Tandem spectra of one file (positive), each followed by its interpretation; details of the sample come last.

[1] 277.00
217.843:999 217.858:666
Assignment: Likely inorganic or metal-containing ion. A better scan would help confirm this. tR 19.2 min.

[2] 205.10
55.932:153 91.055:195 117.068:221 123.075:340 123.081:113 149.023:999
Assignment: Likely inorganic or metal-containing ion. A better scan would help confirm this. tR 19.2 min.

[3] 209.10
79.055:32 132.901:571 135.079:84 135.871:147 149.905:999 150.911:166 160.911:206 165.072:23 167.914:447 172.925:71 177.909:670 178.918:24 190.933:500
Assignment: Likely inorganic or metal-containing ion. tR 19.2 min.

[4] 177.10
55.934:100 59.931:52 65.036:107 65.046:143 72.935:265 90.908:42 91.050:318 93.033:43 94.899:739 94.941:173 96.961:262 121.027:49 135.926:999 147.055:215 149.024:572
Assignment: Likely inorganic or metal-containing ion. A better scan would help confirm this. tR 19.2 min.

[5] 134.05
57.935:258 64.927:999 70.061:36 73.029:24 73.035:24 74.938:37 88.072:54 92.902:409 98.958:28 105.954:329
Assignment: Likely inorganic or metal-containing ion. tR 19.2 min.

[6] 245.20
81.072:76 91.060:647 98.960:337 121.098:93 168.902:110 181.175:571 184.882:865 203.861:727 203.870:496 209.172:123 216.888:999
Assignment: Likely inorganic or metal-containing ion. A better scan would help confirm this. tR 19.2 min.

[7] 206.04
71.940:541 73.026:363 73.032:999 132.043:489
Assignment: Likely inorganic or metal-containing ion. A better scan would help confirm this. tR 19.2 min.

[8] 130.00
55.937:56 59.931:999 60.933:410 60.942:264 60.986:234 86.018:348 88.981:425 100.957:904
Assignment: Likely inorganic or metal-containing ion. tR 19.2 min.

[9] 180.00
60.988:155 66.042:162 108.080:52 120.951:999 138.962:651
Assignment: Likely inorganic or metal-containing ion. tR 19.2 min.

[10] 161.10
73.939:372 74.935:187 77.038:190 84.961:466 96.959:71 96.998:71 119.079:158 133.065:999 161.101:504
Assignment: Likely inorganic or metal-containing ion. A better scan would help confirm this. tR 19.2 min.

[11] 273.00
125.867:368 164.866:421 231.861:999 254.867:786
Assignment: Likely inorganic or metal-containing ion. A better scan would help confirm this. tR 19.3 min.

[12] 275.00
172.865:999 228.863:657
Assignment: Likely inorganic or metal-containing ion. A better scan would help confirm this. tR 19.2 min.

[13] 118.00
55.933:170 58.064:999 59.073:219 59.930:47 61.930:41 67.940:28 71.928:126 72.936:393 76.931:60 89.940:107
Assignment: Likely inorganic or metal-containing ion. tR 19.2 min.

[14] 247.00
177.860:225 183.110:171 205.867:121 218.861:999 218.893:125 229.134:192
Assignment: Likely inorganic or metal-containing ion. A better scan would help confirm this. tR 19.2 min.

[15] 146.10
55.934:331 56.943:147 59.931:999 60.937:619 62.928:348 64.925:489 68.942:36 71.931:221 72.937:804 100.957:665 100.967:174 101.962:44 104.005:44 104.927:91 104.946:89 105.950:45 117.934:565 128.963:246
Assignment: Likely inorganic or metal-containing ion. tR 19.2 min.

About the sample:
Species: Mus musculus
Mass spectrometer: ABI Sciex 5600 TripleTOF
Material: serum
Treatment: none (chow diet)
Genotype: Ahr heterozygous (Ahr+/-)
Sample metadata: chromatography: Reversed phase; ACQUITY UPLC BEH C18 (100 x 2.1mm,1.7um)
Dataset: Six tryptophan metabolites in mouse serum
